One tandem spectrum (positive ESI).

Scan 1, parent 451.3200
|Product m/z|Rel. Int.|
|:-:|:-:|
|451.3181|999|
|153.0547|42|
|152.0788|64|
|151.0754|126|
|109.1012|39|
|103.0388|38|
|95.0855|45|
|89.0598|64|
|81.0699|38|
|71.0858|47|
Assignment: Composition C30H43O3+; not identified further. This scan alone may not settle the call. (p = 0.96). It comes off at 333 s.
Peak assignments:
- 71.0858 = C5H11+
- 81.0699 = C6H9+
- 95.0855 = C7H11+
- 103.0388 = C4H7O3+
- 109.1012 = C8H13+
- 151.0754 = C9H11O2+
- 153.0547 = C8H9O3+
- 451.3181 = precursor

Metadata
Organism: Rattus norvegicus
Instrument: Q Exactive
Study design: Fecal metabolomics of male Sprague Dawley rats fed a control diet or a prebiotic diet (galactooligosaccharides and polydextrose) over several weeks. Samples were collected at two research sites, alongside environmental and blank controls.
Sample metadata: material: feces
Title: ONR RatStudy
